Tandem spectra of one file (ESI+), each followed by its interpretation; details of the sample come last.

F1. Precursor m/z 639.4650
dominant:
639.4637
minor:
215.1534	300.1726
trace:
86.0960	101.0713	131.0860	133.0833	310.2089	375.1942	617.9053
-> Small ions: 131.0860 C10H11+, 101.0713 C4H9N2O+, 86.0960 C5H12N+. Retention 9.9 min.

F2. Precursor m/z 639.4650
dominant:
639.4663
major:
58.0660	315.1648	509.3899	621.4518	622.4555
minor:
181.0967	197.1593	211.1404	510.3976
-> Mass differences fit H2O to 621.4518. Small ions: 58.0660 C3H8N+. Retention 9.9 min.

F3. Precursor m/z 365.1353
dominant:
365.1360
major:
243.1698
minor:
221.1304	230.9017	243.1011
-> Ion formula probably C20H22NaO5+. Retention 10.0 min.

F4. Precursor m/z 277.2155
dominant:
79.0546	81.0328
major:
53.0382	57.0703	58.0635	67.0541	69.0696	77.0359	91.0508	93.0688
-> Ion C18H29O2+, likely [M+H]+ of C18H28O2; structure open. Confidence 0.87. Retention 10.0 min.
Peaks: 53.0382 = C4H5+; 57.0703 = C4H9+; 67.0541 = C5H7+; 69.0696 = C5H9+; 79.0546 = C6H7+ loss of C12H22O2; 81.0328 = C5H5O+ loss of C13H24O; 93.0688 = C7H9+ loss of C11H20O2

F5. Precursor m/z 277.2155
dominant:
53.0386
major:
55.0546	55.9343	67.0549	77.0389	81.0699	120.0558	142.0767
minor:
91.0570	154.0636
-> Ion C18H29O2+, likely [M+H]+ of C18H28O2; structure open. Confidence 0.79. Retention 10.0 min.
Peaks: 53.0386 = C4H5+; 55.0546 = C4H7+; 67.0549 = C5H7+; 77.0389 = C6H5+; 81.0699 = C6H9+ loss of C12H20O2; 120.0558 = C8H8O+•; 142.0767 = C11H10+•

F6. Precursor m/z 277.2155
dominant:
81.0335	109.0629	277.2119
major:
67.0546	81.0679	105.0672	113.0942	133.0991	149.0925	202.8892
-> Small ions: 67.0546 C5H7+. Retention 10.0 min.

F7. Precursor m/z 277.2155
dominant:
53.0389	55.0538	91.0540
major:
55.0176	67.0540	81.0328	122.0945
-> Ion C18H29O2+, likely [M+H]+ of C18H28O2; structure open. Confidence 0.74. Retention 10.0 min.
Peaks: 53.0389 = C4H5+; 55.0176 = C3H3O+; 55.0538 = C4H7+; 67.0540 = C5H7+; 81.0328 = C5H5O+ loss of C13H24O; 91.0540 = C7H7+ loss of C11H22O2

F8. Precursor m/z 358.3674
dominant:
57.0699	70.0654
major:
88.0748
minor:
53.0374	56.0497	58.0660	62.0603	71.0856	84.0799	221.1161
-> Composition C22H48NO2+; not identified further. This scan alone may not settle the call. Confidence 0.98. Retention 10.0 min.
Peaks: 57.0699 = C4H9+; 71.0856 = C5H11+

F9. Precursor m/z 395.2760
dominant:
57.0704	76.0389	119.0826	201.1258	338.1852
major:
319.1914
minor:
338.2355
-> Small ions: 76.0389 C2H6NO2+, 57.0704 C4H9+. Retention 10.0 min.

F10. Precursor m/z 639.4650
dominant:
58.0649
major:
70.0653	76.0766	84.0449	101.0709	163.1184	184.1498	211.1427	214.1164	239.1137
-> Small ions: 101.0709 C4H9N2O+, 84.0449 C4H6NO+, 76.0766 C3H10NO+, 70.0653 C4H8N+, 58.0649 C3H8N+. Retention 10.1 min.

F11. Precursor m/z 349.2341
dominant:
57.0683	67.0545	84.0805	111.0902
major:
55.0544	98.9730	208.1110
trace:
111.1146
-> Small ions: 84.0805 C5H10N+, 67.0545 C5H7+, 55.0544 C4H7+. Retention 10.1 min.

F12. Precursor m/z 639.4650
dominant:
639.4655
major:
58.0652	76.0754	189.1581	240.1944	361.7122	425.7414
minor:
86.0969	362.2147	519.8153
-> Small ions: 86.0969 C5H12N+, 76.0754 C3H10NO+, 58.0652 C3H8N+. Retention 10.2 min.

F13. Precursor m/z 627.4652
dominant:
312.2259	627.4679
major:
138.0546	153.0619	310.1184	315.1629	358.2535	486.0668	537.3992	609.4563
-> Mass differences fit H2O to 609.4563. Retention 10.2 min.

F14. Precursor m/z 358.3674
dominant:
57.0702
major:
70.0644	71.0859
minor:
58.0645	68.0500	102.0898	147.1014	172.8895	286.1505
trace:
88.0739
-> Tentatively Stearyldiethanolamine, CCCCCCCCCCCCCCCCCCN(CCO)CCO or a related isomer (C22H47NO2, [M+H]+). Likely class: Organonitrogen compounds. This scan alone may not settle the call. Confidence 0.51. Retention 10.2 min.
Peaks: 57.0702 = C4H9+; 58.0645 = C3H8N+; 68.0500 = C4H6N+; 70.0644 = C4H8N+; 71.0859 = C5H11+
Chance of each structure for C22H47NO2 [M+H]+: Stearyldiethanolamine, CCCCCCCCCCCCCCCCCCN(CCO)CCO (51%); none of these (49%)

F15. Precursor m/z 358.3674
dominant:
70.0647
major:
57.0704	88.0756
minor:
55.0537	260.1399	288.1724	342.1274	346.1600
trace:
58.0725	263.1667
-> Tentatively Stearyldiethanolamine, CCCCCCCCCCCCCCCCCCN(CCO)CCO or a related isomer (C22H47NO2, [M+H]+). Likely class: Organonitrogen compounds. Confidence 0.53. Retention 10.3 min.
Peaks: 55.0537 = C4H7+; 57.0704 = C4H9+; 70.0647 = C4H8N+; 88.0756 = C4H10NO+
Chance of each structure for C22H47NO2 [M+H]+: Stearyldiethanolamine, CCCCCCCCCCCCCCCCCCN(CCO)CCO (53%); none of these (47%)

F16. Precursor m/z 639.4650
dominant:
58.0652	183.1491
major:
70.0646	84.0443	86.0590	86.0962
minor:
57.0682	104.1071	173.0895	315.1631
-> Small ions: 104.1071 C5H14NO+, 86.0962 C5H12N+, 86.0590 C4H8NO+, 84.0443 C4H6NO+, 70.0646 C4H8N+, 58.0652 C3H8N+. Retention 10.3 min.

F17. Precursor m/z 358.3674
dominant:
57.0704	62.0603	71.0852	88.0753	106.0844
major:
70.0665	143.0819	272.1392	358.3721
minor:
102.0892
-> Composition C22H48NO2+; not identified further. This scan alone may not settle the call. Confidence 0.93. Retention 10.3 min.
Peaks: 57.0704 = C4H9+; 62.0603 = C2H8NO+; 71.0852 = C5H11+; 88.0753 = C4H10NO+
Chance of each structure: Stearyldiethanolamine, CCCCCCCCCCCCCCCCCCN(CCO)CCO as [M+H]+ (14%); Butyl stearate, CCCCCCCCCCCCCCCCCC(=O)OCCCC as [M+NH4]+ (12%); behenic-acid, CCCCCCCCCCCCCCCCCCCCCC(=O)O as [M+NH4]+ (9%); none of these (65%)

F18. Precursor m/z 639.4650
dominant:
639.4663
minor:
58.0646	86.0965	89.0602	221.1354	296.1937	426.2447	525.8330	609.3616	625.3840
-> Small ions: 89.0602 C4H9O2+, 86.0965 C5H12N+, 58.0646 C3H8N+. Retention 10.3 min.

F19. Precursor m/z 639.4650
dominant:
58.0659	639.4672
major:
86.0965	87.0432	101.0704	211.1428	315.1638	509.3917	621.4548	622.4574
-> Mass differences fit H2O to 621.4548. Small ions: 101.0704 C4H9N2O+, 87.0432 C4H7O2+, 86.0965 C5H12N+, 58.0659 C3H8N+. Retention 10.3 min.

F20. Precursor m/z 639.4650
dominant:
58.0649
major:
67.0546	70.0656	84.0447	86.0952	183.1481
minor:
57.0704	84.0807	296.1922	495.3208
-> Small ions: 84.0807 C5H10N+, 84.0447 C4H6NO+, 70.0656 C4H8N+, 67.0546 C5H7+, 58.0649 C3H8N+, 57.0704 C4H9+. Retention 10.3 min.

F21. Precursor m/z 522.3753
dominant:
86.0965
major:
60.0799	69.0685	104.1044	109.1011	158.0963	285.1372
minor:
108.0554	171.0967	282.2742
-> Ion formula probably C28H53NNaO6+. This ion alone may not settle the call. Confidence 0.70. Retention 10.3 min.
Peaks: 60.0799 = C3H10N+; 86.0965 = C5H12N+; 109.1011 = C8H13+; 158.0963 = C11H12N+

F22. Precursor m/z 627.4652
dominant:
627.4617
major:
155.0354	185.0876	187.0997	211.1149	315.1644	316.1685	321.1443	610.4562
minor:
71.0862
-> Small ions: 71.0862 C5H11+. Retention 10.3 min.

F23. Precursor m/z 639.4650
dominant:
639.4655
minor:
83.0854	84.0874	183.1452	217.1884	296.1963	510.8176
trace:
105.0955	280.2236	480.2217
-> Small ions: 83.0854 C6H11+. Retention 10.3 min.

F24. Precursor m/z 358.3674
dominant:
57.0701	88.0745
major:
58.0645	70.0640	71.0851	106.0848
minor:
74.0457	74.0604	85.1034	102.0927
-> Composition C22H48NO2+; not identified further. This scan alone may not settle the call. Confidence 0.93. Retention 10.3 min.
Peaks: 57.0701 = C4H9+; 58.0645 = C3H8N+; 70.0640 = C4H8N+; 71.0851 = C5H11+; 74.0604 = C3H8NO+
Chance of each structure: Stearyldiethanolamine, CCCCCCCCCCCCCCCCCCN(CCO)CCO as [M+H]+ (14%); Butyl stearate, CCCCCCCCCCCCCCCCCC(=O)OCCCC as [M+NH4]+ (12%); behenic-acid, CCCCCCCCCCCCCCCCCCCCCC(=O)O as [M+NH4]+ (9%); none of these (65%)

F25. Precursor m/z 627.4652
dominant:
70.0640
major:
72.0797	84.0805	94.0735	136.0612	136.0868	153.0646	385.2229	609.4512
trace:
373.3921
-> Small ions: 84.0805 C5H10N+, 72.0797 C4H10N+, 70.0640 C4H8N+. Retention 10.3 min.

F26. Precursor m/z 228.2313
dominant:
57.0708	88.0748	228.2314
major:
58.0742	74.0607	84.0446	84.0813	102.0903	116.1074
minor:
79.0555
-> Tentatively Tetradecanamide, CCCCCCCCCCCCCC(N)=O or a related isomer (C14H29NO, [M+H]+). Confidence 0.61. Retention 10.3 min.
Peaks: 57.0708 = C4H9+ loss of C10H21NO; 74.0607 = C3H8NO+ loss of C11H22; 84.0813 = C5H10N+ loss of C9H20O; 88.0748 = C4H10NO+ loss of C10H20; 102.0903 = C5H12NO+ loss of C9H18; 116.1074 = C6H14NO+ loss of C8H16; 228.2314 = C14H30NO+ precursor
Chance of each structure for C14H29NO [M+H]+: Tetradecanamide, CCCCCCCCCCCCCC(N)=O (61%); NN-Dimethyllauramide, CCCCCCCCCCCC(=O)N(C)C (11%); N-dodecylacetamide, CCCCCCCCCCCCNC(C)=O (5%); 4-decylmorpholine, CCCCCCCCCCN1CCOCC1 (4%); none of these (19%)

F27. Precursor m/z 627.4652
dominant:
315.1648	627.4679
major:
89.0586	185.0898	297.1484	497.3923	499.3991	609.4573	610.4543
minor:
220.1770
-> Mass differences fit H2O to 609.4573. Small ions: 89.0586 C4H9O2+. Retention 10.3 min.

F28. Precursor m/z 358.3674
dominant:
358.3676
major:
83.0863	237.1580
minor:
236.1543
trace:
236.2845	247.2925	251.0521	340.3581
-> Ion formula probably C22H48NO2+. Retention 10.3 min.

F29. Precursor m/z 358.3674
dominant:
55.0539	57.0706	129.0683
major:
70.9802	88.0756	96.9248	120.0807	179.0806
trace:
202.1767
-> Composition C22H48NO2+; not identified further. Confidence 0.94. Retention 10.4 min.
Peaks: 55.0539 = C4H7+; 57.0706 = C4H9+; 88.0756 = C4H10NO+
Chance of each structure for C22H44O2 [M+NH4]+: behenic-acid, CCCCCCCCCCCCCCCCCCCCCC(=O)O (30%); Methyl heneicosanoate, CCCCCCCCCCCCCCCCCCCCC(=O)OC (6%); none of these (64%)

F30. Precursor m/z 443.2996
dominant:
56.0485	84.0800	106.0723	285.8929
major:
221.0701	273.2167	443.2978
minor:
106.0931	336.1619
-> Small ions: 84.0800 C5H10N+, 56.0485 C3H6N+. Retention 10.4 min.

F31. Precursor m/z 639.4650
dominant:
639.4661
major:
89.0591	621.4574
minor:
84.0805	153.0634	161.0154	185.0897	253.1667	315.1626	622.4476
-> Small ions: 89.0591 C4H9O2+, 84.0805 C5H10N+. Retention 10.4 min.

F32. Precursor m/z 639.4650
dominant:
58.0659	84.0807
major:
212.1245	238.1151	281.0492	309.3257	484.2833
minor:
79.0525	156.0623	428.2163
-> Small ions: 84.0807 C5H10N+, 58.0659 C3H8N+. Retention 10.4 min.

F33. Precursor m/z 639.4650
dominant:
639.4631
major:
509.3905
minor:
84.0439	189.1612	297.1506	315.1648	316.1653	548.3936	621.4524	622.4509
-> Mass differences fit H2O to 621.4524. Small ions: 84.0439 C4H6NO+. Retention 10.5 min.

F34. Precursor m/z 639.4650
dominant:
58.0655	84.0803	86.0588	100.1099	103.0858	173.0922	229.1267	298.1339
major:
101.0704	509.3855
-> Small ions: 103.0858 C4H11N2O+, 101.0704 C4H9N2O+, 84.0803 C5H10N+, 58.0655 C3H8N+. Retention 10.5 min.

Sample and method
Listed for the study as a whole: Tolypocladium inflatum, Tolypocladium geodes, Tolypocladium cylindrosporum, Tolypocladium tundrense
Acquired on: 6545 Q-TOF LC/MS
Preparation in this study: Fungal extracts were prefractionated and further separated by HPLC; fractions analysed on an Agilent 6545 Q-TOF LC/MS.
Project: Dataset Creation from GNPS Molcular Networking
